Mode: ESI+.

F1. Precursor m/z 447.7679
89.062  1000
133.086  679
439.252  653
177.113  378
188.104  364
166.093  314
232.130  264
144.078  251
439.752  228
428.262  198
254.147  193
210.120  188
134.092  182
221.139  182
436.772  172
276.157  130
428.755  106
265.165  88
Unassigned. Observed at 3.4 min.

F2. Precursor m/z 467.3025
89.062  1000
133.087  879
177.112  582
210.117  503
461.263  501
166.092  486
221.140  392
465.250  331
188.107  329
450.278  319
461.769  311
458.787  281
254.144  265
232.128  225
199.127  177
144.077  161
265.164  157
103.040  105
Tentative composition C26H43O7+. A better scan would help confirm this. Some main peaks are unassigned, so the spectrum may be mixed. Observed at 3.5 min.

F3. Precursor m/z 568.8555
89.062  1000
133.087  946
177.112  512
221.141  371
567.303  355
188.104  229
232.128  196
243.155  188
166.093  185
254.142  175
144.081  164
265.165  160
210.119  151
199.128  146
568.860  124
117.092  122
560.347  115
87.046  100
Small ions: 144.081 C10H10N+, 117.092 C6H13O2+. Observed at 3.7 min.

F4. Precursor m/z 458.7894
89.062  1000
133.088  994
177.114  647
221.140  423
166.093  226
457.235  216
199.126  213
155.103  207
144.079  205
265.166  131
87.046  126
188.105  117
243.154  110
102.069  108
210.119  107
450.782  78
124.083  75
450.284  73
No confident match or formula. Observed at 3.5 min.

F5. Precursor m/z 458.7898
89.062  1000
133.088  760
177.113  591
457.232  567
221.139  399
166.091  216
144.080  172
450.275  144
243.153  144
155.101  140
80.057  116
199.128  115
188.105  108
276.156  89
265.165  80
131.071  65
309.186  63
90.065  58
Small ions: 144.080 C10H10N+, 131.071 C6H11O3+. Observed at 3.5 min.

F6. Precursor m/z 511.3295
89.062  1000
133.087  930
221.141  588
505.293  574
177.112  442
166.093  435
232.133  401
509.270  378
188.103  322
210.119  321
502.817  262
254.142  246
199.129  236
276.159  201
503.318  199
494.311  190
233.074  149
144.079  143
Tentative composition C28H47O8+. A better scan would help confirm this. Some main peaks are unassigned, so the spectrum may be mixed. Observed at 3.6 min.

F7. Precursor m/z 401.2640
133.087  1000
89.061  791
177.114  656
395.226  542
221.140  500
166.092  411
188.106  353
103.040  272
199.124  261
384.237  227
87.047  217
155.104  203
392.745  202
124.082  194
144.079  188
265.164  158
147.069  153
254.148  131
Tentative composition C20H37N2O6+. A better scan would help confirm this. Observed at 3.4 min.

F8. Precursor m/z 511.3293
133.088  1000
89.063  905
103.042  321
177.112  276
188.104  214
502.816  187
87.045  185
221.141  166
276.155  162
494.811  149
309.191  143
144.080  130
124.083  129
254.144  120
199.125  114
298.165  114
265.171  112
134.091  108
Tentative composition C28H47O8+. A better scan would help confirm this. Some main peaks are unassigned, so the spectrum may be mixed. Observed at 3.6 min.

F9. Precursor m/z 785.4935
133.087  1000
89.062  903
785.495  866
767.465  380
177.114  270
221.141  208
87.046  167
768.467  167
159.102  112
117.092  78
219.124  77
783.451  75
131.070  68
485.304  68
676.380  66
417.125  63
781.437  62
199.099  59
Tentative composition C34H74NO18+. The selected precursor is its M+1 isotope peak. Observed at 3.4 min.

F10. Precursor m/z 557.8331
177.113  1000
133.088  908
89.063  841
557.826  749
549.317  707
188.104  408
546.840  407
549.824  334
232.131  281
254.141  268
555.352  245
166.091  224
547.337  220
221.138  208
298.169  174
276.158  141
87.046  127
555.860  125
Not annotated. Observed at 3.7 min.

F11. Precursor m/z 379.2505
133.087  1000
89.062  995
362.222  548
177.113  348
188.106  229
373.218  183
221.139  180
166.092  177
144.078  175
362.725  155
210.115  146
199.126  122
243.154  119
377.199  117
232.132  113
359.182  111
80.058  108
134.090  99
Tentative composition C22H35O5+. A better scan would help confirm this. Some main peaks are unassigned, so the spectrum may be mixed. Observed at 3.3 min.

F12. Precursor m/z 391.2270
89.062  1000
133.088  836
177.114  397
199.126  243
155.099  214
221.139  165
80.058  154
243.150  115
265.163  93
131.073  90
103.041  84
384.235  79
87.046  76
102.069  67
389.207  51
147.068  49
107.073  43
Likely magnesium adduct ion: MgC14H36N2O7Na+. Observed at 3.4 min.

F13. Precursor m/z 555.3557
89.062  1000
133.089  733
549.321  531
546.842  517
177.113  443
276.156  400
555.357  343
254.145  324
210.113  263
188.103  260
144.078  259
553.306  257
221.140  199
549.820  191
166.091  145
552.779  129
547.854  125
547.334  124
Tentative composition C30H51O9+. A better scan would help confirm this. Some main peaks are unassigned, so the spectrum may be mixed. Observed at 3.7 min.

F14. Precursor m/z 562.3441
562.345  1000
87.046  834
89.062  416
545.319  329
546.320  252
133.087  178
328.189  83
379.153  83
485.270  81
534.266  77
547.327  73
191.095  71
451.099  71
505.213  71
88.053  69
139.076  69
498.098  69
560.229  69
The ion is C24H52NO13+. A better scan would help confirm this. Observed at 3.3 min.

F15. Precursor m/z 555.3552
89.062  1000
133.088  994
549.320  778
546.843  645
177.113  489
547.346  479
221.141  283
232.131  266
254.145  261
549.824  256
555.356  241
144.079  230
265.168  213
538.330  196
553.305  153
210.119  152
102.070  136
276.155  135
Tentative composition C30H51O9+. A better scan would help confirm this. Some main peaks are unassigned, so the spectrum may be mixed. Observed at 3.6 min.

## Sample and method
Organism: Homo sapiens
Acquired on: maXis
Study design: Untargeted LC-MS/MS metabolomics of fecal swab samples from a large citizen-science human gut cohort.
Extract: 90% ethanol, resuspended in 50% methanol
Material: feces
Data set: AmericanGut3K dataset
